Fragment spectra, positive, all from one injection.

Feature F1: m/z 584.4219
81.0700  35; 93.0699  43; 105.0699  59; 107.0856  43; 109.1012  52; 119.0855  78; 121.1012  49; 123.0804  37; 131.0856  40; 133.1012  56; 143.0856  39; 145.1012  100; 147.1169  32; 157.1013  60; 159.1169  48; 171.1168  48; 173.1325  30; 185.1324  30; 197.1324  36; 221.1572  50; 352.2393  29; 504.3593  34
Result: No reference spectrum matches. No formula scored well. By mass alone: 173.1325 C13H17+, 171.1168 C13H15+, 159.1169 C12H15+, 157.1013 C12H13+, 147.1169 C11H15+, 145.1012 C11H13+, 143.0856 C11H11+, 133.1012 C10H13+, 131.0856 C10H11+, 119.0855 C9H11+, 109.1012 C8H13+, 107.0856 C8H11+, 105.0699 C8H9+, 93.0699 C7H9+, 81.0700 C6H9+. It comes off at 350 s.

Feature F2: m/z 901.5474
499.2127  16; 500.2200  5; 501.2311  5; 503.2486  7 (C25H35N4O7+); 517.2231  14; 518.2266  6; 529.2232  16; 530.2272  6; 537.2505  7; 538.2584  9; 545.2179  73 (C33H29N4O4+); 546.2213  29; 547.2230  7; 565.2439  8 (C33H33N4O5+); 573.2132  18 (C34H29N4O5+); 574.2158  8; 605.2394  100 (C35H33N4O6+); 606.2427  47; 607.2507  13; 623.2491  20 (C35H35N4O7+); 624.2545  11 (C35H36N4O7+•); 625.2641  11 (C35H37N4O7+)
Result: Ion C55H73N4O7+, likely [M+H]+ of C55H72N4O7; structure open. It comes off at 357 s.
Possible structures for C55H72N4O7 [M+H]+ (probability): C=Cc1c(C)c2cc3nc(c4c5[nH]c(cc6nc(cc1[nH]2)C(C=O)=C6CC)c(C)c5C(=O)C4(O)C(=O)OC)C(CCC(=O)OCC=C(C)CCCC(C)CCCC(C)CCCC(C)C)C3C, p=30%; other, p=70%

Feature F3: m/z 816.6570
81.0700  15 (C6H9+); 83.0856  9 (C6H11+); 93.0699  9 (C7H9+); 95.0855  18 (C7H11+); 109.1012  10 (C8H13+); 119.0855  9 (C9H11+); 121.1011  9; 133.1011  11 (C10H13+); 245.2262  11 (C18H29+); 262.2526  73 (C18H32N+); 263.2358  9 (C18H31O+); 263.2564  13; 280.2629  62 (C18H34NO+); 281.2671  13; 298.2733  23 (C18H36NO2+); 356.3526  9 (C22H46NO2+); 618.5821  19 (C40H76NO3+ (loss of C6H14O7)); 619.5855  10; 636.5925  100 (C40H78NO4+ (loss of C6H12O6)); 637.5959  56 (C44H77O2+ (loss of C2H13NO8)); 654.6024  25 (C40H80NO5+ (loss of C6H10O5)); 655.6058  14 (C44H79O3+ (loss of C2H11NO7))
Result: Ion C46H90NO10+, likely [M+H]+ of C46H89NO10; structure open. It comes off at 356 s.

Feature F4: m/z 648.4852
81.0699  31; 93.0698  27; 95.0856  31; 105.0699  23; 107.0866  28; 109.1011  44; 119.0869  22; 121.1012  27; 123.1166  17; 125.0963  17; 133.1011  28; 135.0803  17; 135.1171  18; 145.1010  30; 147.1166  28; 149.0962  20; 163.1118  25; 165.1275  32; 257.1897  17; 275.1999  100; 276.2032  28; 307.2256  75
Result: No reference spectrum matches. No formula scored well. By mass alone: 147.1166 C11H15+, 145.1010 C11H13+, 135.1171 C10H15+, 133.1011 C10H13+, 123.1166 C9H15+, 109.1011 C8H13+, 105.0699 C8H9+, 95.0856 C7H11+, 93.0698 C7H9+, 81.0699 C6H9+. It comes off at 358 s.

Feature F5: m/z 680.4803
327.0774  18 (C18H16O4P+); 328.0809  4; 383.1405  44 (C22H24O4P+); 384.1440  11; 439.2029  70 (C26H32O4P+); 440.2064  23; 495.2655  100 (C30H40O4P+ (loss of C12H27N)); 496.2687  38; 497.2721  5; 551.3279  54 (C34H48O4P+ (loss of C8H19N)); 552.3312  24; 607.3908  58 (C38H56O4P+ (loss of C4H11N)); 608.3943  29; 609.3978  4; 663.4531  33 (C42H64O4P+ (loss of NH3)); 664.4567  19
Result: Likely Tris(2,4-di-tert-butylphenyl)phosphate, CC(C)(C)c1ccc(OP(=O)(Oc2ccc(C(C)(C)C)cc2C(C)(C)C)Oc2ccc(C(C)(C)C)cc2C(C)(C)C)c(C(C)(C)C)c1 (C42H63O4P, [M+NH4]+). It comes off at 353 s.
Possible structures for C42H63O4P [M+NH4]+ (probability): Tris(2,4-di-tert-butylphenyl)phosphate, CC(C)(C)c1ccc(OP(=O)(Oc2ccc(C(C)(C)C)cc2C(C)(C)C)Oc2ccc(C(C)(C)C)cc2C(C)(C)C)c(C(C)(C)C)c1, p=86%; other, p=14%

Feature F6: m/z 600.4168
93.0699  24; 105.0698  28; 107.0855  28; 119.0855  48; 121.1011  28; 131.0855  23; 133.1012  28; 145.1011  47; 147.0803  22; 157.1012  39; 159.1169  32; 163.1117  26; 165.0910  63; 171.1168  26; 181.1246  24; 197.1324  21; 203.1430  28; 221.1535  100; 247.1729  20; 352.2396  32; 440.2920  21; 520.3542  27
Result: Ion formula probably C40H55O4+. What was isolated is the M+1 isotope of that ion. It comes off at 348 s.

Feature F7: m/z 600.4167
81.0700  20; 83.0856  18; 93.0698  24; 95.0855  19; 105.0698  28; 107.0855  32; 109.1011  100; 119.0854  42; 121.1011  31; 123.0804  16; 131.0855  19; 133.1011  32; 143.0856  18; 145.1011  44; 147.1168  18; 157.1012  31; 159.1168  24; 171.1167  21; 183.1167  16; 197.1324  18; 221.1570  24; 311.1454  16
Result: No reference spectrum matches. No formula scored well. By mass alone: 171.1167 C13H15+, 159.1168 C12H15+, 157.1012 C12H13+, 147.1168 C11H15+, 145.1011 C11H13+, 143.0856 C11H11+, 133.1011 C10H13+, 131.0855 C10H11+, 119.0854 C9H11+, 109.1011 C8H13+, 107.0855 C8H11+, 105.0698 C8H9+, 95.0855 C7H11+, 93.0698 C7H9+, 83.0856 C6H11+, 81.0700 C6H9+. It comes off at 343 s.

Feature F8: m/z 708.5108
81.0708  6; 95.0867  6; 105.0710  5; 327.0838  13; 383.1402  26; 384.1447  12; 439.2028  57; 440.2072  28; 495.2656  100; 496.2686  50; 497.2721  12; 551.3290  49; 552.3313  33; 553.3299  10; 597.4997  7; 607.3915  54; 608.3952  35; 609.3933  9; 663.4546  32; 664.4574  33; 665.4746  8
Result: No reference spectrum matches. No formula scored well. Losses from the precursor: C2H7N to 663.4546. By mass alone: 81.0708 C6H9+. It comes off at 358 s.

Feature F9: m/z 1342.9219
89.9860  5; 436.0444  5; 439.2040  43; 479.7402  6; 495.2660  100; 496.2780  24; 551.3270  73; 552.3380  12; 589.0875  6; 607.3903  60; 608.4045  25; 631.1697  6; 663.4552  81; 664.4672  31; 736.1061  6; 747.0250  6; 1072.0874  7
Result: The ion is C84H130NO8P2+. This ion alone may not settle the call. Much of the strong signal is not assigned to this ion. It comes off at 358 s.

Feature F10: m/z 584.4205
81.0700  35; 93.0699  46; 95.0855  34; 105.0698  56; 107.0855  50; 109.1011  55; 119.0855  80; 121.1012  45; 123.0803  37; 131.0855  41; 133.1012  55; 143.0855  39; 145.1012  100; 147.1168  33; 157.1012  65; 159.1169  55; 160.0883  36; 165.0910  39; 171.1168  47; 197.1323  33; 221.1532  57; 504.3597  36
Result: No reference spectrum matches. No formula scored well. By mass alone: 171.1168 C13H15+, 159.1169 C12H15+, 157.1012 C12H13+, 147.1168 C11H15+, 145.1012 C11H13+, 143.0855 C11H11+, 133.1012 C10H13+, 131.0855 C10H11+, 119.0855 C9H11+, 109.1011 C8H13+, 107.0855 C8H11+, 105.0698 C8H9+, 95.0855 C7H11+, 93.0699 C7H9+, 81.0700 C6H9+. It comes off at 356 s.

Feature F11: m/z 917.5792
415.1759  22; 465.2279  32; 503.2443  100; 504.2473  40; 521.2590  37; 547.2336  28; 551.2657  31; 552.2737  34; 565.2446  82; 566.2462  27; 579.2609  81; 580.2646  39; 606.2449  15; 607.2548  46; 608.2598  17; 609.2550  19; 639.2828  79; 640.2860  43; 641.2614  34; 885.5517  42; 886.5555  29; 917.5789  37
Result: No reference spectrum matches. No formula scored well. Losses from the precursor: CH4O to 885.5517. It comes off at 360 s.

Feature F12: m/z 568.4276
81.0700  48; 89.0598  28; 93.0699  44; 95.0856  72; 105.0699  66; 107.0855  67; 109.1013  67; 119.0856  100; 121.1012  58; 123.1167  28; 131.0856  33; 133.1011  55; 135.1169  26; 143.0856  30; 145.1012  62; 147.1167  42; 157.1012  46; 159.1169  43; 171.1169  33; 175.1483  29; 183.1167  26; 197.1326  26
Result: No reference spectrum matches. No formula scored well. By mass alone: 171.1169 C13H15+, 159.1169 C12H15+, 157.1012 C12H13+, 147.1167 C11H15+, 145.1012 C11H13+, 143.0856 C11H11+, 135.1169 C10H15+, 133.1011 C10H13+, 131.0856 C10H11+, 123.1167 C9H15+, 119.0856 C9H11+, 109.1013 C8H13+, 107.0855 C8H11+, 105.0699 C8H9+, 95.0856 C7H11+, 93.0699 C7H9+, 89.0598 C4H9O2+, 81.0700 C6H9+. It comes off at 349 s.

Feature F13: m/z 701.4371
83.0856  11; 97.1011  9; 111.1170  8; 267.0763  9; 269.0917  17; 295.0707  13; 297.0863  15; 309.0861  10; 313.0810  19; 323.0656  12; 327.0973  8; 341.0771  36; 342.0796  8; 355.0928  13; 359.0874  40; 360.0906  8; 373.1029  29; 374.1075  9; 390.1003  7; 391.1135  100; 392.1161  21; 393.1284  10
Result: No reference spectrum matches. No formula scored well. By mass alone: 111.1170 C8H15+, 97.1011 C7H13+, 83.0856 C6H11+. It comes off at 359 s.

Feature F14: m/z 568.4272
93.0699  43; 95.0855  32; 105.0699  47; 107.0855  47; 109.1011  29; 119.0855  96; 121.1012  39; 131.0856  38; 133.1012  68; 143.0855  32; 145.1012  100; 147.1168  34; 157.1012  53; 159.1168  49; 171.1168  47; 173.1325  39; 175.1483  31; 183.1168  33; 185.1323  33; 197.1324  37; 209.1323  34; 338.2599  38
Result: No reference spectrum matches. Tentative formulas, best first: C36H59NO2P+ (100% of fragment height). By mass alone: 173.1325 C13H17+, 171.1168 C13H15+, 159.1168 C12H15+, 157.1012 C12H13+, 147.1168 C11H15+, 145.1012 C11H13+, 143.0855 C11H11+, 133.1012 C10H13+, 131.0856 C10H11+, 119.0855 C9H11+, 109.1011 C8H13+, 107.0855 C8H11+, 105.0699 C8H9+, 95.0855 C7H11+, 93.0699 C7H9+. It comes off at 361 s.

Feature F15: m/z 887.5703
459.2182  23; 460.2229  15 (C27H30N3O4+); 473.2332  62; 474.2372  23; 487.2504  23; 488.2493  14; 515.2440  40; 516.2464  19; 531.2495  14 (C31H35N2O6+); 533.2542  24 (C33H33N4O3+); 547.2711  14 (C34H35N4O3+); 549.2639  9 (C36H37O5+); 575.2653  100 (C35H35N4O4+); 576.2687  44; 591.2607  25 (C35H35N4O5+); 592.2661  19 (C37H38NO6+); 593.2748  21 (C35H37N4O5+); 594.2891  9; 609.2713  20 (C35H37N4O6+); 610.2750  12 (C35H38N4O6+•); 870.5788  10; 887.5686  15 (C55H75N4O6+ (precursor))
Result: Ion formula probably C55H75N4O6+. It comes off at 353 s.

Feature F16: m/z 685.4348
81.0701  2 (C6H9+); 89.0605  2; 93.0708  1 (C7H9+); 95.0860  1 (C7H11+); 97.1019  1 (C7H13+); 105.0698  4 (C8H9+); 109.1023  1; 119.0870  1; 121.1026  1; 133.0875  1; 133.1027  1; 159.1184  1; 165.1289  1; 279.1211  3; 305.2148  2; 310.1790  2; 320.2264  1; 344.2226  4; 447.3510  1; 530.3469  7 (C30H52NaO4P+•); 531.3623  2; 685.4354  100 (C42H63NaO4P+ (precursor))
Result: Likely Tris(2,4-di-tert-butylphenyl)phosphate, CC(C)(C)c1ccc(OP(=O)(Oc2ccc(C(C)(C)C)cc2C(C)(C)C)Oc2ccc(C(C)(C)C)cc2C(C)(C)C)c(C(C)(C)C)c1 (C42H63O4P, [M+Na]+). This ion alone may not settle the call. It comes off at 348 s.

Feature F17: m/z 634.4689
79.0543  45 (C6H7+); 81.0700  100 (C6H9+); 83.0863  38 (C6H11+); 93.0699  68 (C7H9+); 95.0491  51 (C6H7O+); 95.0855  68 (C7H11+); 97.0658  45 (C6H9O+); 105.0699  45 (C8H9+); 107.0854  58 (C8H11+); 109.1012  68 (C8H13+); 119.0856  59 (C9H11+); 121.1014  55; 133.1028  65; 135.1167  46 (C10H15+); 137.0961  39 (C9H13O+); 145.1030  40; 165.1277  46 (C11H17O+); 193.1247  38; 289.1845  69; 307.1898  83 (C18H27O4+); 321.2104  38 (C22H27NO+•); 339.2177  56 (C19H31O5+)
Result: Ion formula probably C37H64NO7+. This ion alone may not settle the call. It comes off at 359 s.

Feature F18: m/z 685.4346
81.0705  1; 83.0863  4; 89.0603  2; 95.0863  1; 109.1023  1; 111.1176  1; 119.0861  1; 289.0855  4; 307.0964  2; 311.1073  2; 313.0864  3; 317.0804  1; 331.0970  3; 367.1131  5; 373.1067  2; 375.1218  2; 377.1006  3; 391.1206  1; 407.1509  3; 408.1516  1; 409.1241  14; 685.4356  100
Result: The ion is C42H63NaO4P+. This ion alone may not settle the call. It comes off at 354 s.

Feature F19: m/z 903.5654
465.2282  17; 466.2348  11; 493.2615  15; 503.2441  65; 504.2465  28; 521.2537  28; 522.2606  14; 537.2490  68 (C32H33N4O4+); 538.2557  100; 539.2606  32; 547.2452  25; 565.2444  60 (C33H33N4O5+); 566.2473  26; 581.2742  16 (C34H37N4O5+); 606.2441  15 (C35H34N4O6+•); 607.2549  39 (C35H35N4O6+); 608.2585  13; 625.2653  83 (C35H37N4O7+); 626.2682  32; 885.5520  22 (C55H73N4O6+ (loss of H2O)); 886.5587  16 (C55H74N4O6+•); 903.5629  28 (C55H75N4O7+ (precursor))
Result: Ion formula probably C55H75N4O7+. A better scan would help confirm this. It comes off at 351 s.

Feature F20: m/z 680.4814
165.1276  4 (C11H17O+); 327.0774  13 (C18H16O4P+); 383.1404  35 (C22H24O4P+); 384.1443  10; 439.2028  63 (C26H32O4P+); 440.2064  19; 495.2654  100 (C30H40O4P+ (loss of C12H27N)); 496.2686  38; 497.2716  4; 551.3281  53 (C34H48O4P+ (loss of C8H19N)); 552.3317  24; 607.3907  50 (C38H56O4P+ (loss of C4H11N)); 608.3946  23; 663.4535  29 (C42H64O4P+ (loss of NH3)); 664.4562  19
Result: Likely Tris(2,4-di-tert-butylphenyl)phosphate, CC(C)(C)c1ccc(OP(=O)(Oc2ccc(C(C)(C)C)cc2C(C)(C)C)Oc2ccc(C(C)(C)C)cc2C(C)(C)C)c(C(C)(C)C)c1 (C42H63O4P, [M+NH4]+). It comes off at 359 s.
Possible structures for C42H63O4P [M+NH4]+ (probability): Tris(2,4-di-tert-butylphenyl)phosphate, CC(C)(C)c1ccc(OP(=O)(Oc2ccc(C(C)(C)C)cc2C(C)(C)C)Oc2ccc(C(C)(C)C)cc2C(C)(C)C)c(C(C)(C)C)c1, p=85%; other, p=15%

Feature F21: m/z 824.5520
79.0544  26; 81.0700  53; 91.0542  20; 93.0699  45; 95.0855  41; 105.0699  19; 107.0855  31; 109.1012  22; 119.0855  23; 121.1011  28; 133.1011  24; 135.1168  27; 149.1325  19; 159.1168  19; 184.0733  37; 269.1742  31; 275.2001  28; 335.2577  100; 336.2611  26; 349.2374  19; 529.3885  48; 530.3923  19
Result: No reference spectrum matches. No formula scored well. By mass alone: 159.1168 C12H15+, 149.1325 C11H17+, 135.1168 C10H15+, 133.1011 C10H13+, 119.0855 C9H11+, 109.1012 C8H13+, 107.0855 C8H11+, 105.0699 C8H9+, 95.0855 C7H11+, 93.0699 C7H9+, 91.0542 C7H7+, 81.0700 C6H9+, 79.0544 C6H7+. It comes off at 340 s.

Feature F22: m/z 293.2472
79.0543  8 (C6H7+); 81.0700  98 (C6H9+); 83.0856  10 (C6H11+); 93.0700  12 (C7H9+); 95.0855  100 (C7H11+ (loss of C12H22O2)); 96.0898  8; 107.0854  13 (C8H11+ (loss of C11H22O2)); 109.1012  60 (C8H13+ (loss of C11H20O2)); 119.0857  8 (C9H11+ (loss of C10H22O2)); 121.1012  12; 123.1168  40 (C9H15+ (loss of C10H18O2)); 131.0856  10 (C10H11+ (loss of C9H22O2)); 133.1015  8 (C10H13+ (loss of C9H20O2)); 135.1168  11 (C10H15+ (loss of C9H18O2)); 137.1326  15 (C10H17+ (loss of C9H16O2)); 145.1032  8; 147.1165  8 (C11H15+ (loss of C8H18O2)); 149.1346  9; 173.1328  10; 243.2103  13 (C18H27+ (loss of CH6O2)); 261.2254  13; 293.2479  31 (C19H33O2+ (precursor))
Result: Tentatively the lipid FA 18:3 methyl ester (C19H32O2, [M+H]+). It comes off at 349 s.

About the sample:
Organism or sample type: Zea mays with Bacillus subtilis
Acquired on: Q-Exactive
Preparation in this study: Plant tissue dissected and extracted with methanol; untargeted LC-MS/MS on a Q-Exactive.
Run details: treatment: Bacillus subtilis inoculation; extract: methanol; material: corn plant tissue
Dataset: Corn-Bacillus Interaction V
Repository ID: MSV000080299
